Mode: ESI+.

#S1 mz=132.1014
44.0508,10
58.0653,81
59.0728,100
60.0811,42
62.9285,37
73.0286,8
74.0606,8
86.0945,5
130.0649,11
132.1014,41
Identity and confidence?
Likely Beta-alanine betaine, C[N+](C)(C)CCC(=O)[O-] or a close isomer (C6H13NO2, [M+H]+). Class: Organonitrogen compounds.
Ranked candidates for C6H13NO2 [M+H]+: Beta-alanine betaine, C[N+](C)(C)CCC(=O)[O-] 0.74; other 0.26
Peaks: 58.0653: C3H8N+ dimethyliminium; 60.0811: C3H10N+ protonated trimethylamine; 73.0286: C3H5O2+ (loss of C3H9N); 74.0606: C3H8NO+ (loss of C3H6O); 132.1014: precursor

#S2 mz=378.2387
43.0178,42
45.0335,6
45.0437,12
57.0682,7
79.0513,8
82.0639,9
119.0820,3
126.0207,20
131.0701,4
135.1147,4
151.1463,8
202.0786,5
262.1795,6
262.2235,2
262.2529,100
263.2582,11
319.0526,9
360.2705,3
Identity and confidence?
Best ion formula, uncertain: C18H37NO5P+.

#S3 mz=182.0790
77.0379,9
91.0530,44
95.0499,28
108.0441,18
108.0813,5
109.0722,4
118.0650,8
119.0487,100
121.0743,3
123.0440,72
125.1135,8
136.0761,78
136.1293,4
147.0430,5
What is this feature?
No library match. Formula: undetermined. Fragments with one fitting formula: 77.0379 C6H5+.

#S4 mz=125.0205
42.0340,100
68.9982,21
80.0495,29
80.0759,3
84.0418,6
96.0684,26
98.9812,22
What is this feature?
Best ion formula, uncertain: C4H6NaO3+. The call may need more than this one scan. Much of the strong signal is not assigned to this ion.

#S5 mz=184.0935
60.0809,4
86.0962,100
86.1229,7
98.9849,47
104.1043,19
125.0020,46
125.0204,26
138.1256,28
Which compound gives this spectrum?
Best ion formula, uncertain: C7H15NNaO3+. The call may need more than this one scan.

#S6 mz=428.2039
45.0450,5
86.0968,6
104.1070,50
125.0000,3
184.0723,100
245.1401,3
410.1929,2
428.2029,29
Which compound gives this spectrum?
Probably LPC 9:1;O2, C17H34NO9P, as [M+H]+.
Peaks: 86.0968: C5H12N+; 104.1070: C5H14NO+; 184.0723: C5H15NO4P+; 428.2029: precursor

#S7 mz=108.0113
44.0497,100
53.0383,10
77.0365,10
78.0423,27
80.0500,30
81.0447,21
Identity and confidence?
Ion C2H6NO2S+, likely [M+H]+ of C2H5NO2S; structure open.
Ranked candidates for C2H5NO2S [M+H]+: thiazetidine 1,1-dioxide, O=S1(=O)CCN1 0.35; other 0.65
Peaks: 44.0497: C2H6N+ (loss of O2S)

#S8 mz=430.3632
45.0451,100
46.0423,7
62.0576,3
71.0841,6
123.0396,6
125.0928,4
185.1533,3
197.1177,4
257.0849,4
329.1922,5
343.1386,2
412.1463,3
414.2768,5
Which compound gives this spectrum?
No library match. Formula candidates: C23H48N3O4+, score 0.27.

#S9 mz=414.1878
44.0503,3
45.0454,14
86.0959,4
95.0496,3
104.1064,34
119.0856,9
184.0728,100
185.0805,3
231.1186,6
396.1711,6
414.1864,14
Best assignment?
Tentatively the lipid LPC 8:1;O2 (C16H32NO9P, [M+H]+).
Peaks: 86.0959: C5H12N+; 104.1064: C5H14NO+; 119.0856: C9H11+; 184.0728: C5H15NO4P+; 414.1864: precursor

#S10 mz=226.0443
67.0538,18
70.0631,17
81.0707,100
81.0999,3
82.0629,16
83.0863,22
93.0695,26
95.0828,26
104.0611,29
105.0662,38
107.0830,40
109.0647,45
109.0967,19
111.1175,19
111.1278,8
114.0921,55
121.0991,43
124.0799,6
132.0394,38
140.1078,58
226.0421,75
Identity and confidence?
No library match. Formula: undetermined.

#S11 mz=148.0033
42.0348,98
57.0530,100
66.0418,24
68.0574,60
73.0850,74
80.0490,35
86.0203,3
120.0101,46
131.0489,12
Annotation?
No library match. Formula: undetermined.

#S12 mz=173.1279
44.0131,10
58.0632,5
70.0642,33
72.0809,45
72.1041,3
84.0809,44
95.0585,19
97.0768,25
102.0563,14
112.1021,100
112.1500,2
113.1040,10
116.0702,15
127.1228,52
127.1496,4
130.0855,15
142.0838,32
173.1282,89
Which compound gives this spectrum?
Ion C8H17N2O2+, likely [M+H]+ of C8H16N2O2; structure open.
Ranked candidates for C8H16N2O2 [M+H]+: 2-(4-ethylpiperazin-1-yl)acetic acid, CCN1CCN(CC(=O)O)CC1 0.11; 2-(3,5-dimethylpiperazin-1-yl)acetic acid, CC1CN(CC(=O)O)CC(C)N1 0.03; other 0.86
Peaks: 44.0131: CH2NO+ (loss of C7H15NO); 70.0642: C4H8N+ (loss of C4H9NO2); 72.0809: C4H10N+ (loss of C4H7NO2); 84.0809: C5H10N+ (loss of C3H7NO2); 97.0768: C5H9N2+ (loss of C3H8O2); 116.0702: C5H10NO2+ (loss of C3H7N); 127.1228: C7H15N2+ (loss of CH2O2); 130.0855: C6H12NO2+ (loss of C2H5N); 173.1282: precursor

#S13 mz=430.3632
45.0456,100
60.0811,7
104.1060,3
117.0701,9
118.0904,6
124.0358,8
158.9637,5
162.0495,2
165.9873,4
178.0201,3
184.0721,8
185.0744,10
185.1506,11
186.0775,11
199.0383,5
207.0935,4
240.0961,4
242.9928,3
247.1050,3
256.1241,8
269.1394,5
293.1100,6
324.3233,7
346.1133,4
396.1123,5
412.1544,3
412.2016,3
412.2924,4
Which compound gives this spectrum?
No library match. Formula candidates: C23H48N3O4+, score 0.09. Fragments with one fitting formula: 117.0701 C9H9+, 60.0811 C3H10N+.

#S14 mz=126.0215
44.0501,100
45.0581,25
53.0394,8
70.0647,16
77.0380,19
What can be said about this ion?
Tentatively Taurine, NCCS(=O)(=O)O (C2H7NO3S, [M+H]+).
Ranked candidates for C2H7NO3S [M+H]+: Taurine, NCCS(=O)(=O)O 0.66; other 0.34
Peaks: 44.0501: C2H6N+ (loss of H2O3S)

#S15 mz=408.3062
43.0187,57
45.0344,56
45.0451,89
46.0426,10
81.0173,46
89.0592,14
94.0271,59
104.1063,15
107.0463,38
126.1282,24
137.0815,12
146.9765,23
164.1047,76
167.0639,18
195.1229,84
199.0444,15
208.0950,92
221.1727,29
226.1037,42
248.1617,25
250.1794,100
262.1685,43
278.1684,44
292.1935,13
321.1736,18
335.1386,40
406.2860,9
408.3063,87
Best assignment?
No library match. Formula: undetermined. Fragments with one fitting formula: 126.1282 C8H16N+, 104.1063 C5H14NO+, 89.0592 C4H9O2+, 45.0344 C2H5O+, 43.0187 C2H3O+. Commonly read as 104.1063 (choline), though other structures fit.

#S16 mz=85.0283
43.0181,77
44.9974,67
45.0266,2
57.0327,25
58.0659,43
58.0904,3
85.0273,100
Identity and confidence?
Possibly a dimer of the ion at 43.0181. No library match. Formula: undetermined. Mass differences fit CO to 57.0327, C2H2O to 43.0181. Fragments with one fitting formula: 57.0327 C3H5O+, 43.0181 C2H3O+.

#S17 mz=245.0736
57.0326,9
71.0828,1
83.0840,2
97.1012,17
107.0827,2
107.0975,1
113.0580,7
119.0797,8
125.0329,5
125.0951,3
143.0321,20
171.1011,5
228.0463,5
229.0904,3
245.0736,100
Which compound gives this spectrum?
Tentatively Antibiotic SF 1933, NC(=O)NC(C=O)C(O)C(O)C(O)CO (C7H14N2O6, [M+Na]+).
Ranked candidates for C7H14N2O6 [M+Na]+: Antibiotic SF 1933, NC(=O)NC(C=O)C(O)C(O)C(O)CO 0.56; other 0.44
Peaks: 57.0326: C3H5O+ (loss of C4H9N2NaO5); 113.0580: C4H10NaO2+ (loss of C3H4N2O4); 125.0329: C3H6N2NaO2+ (loss of C4H8O4); 143.0321: C4H8NaO4+ (loss of C3H6N2O2); 228.0463: C7H11NNaO6+ (loss of NH3); 245.0736: precursor

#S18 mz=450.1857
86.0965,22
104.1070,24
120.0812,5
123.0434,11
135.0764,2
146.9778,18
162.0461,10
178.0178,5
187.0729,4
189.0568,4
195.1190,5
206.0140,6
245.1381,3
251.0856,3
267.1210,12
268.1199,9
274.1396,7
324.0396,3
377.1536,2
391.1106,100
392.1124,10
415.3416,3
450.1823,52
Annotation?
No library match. Formula candidates: C17H34NNaO9P+, score 0.31. Fragments with one fitting formula: 120.0812 C8H10N+, 104.1070 C5H14NO+, 86.0965 C5H12N+. Commonly read as 104.1070 (choline), 86.0965 (leucine or isoleucine immonium), though other structures fit.

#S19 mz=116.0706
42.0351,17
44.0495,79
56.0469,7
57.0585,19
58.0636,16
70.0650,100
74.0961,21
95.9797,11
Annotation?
Best ion formula, uncertain: C5H10NO2+. The call may need more than this one scan.
Peaks: 44.0495: C2H6N+ (loss of C3H4O2); 70.0650: C4H8N+ (loss of CH2O2)

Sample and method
Organism: Homo sapiens
Mass spectrometer: 6545 Q-TOF LC/MS
Project: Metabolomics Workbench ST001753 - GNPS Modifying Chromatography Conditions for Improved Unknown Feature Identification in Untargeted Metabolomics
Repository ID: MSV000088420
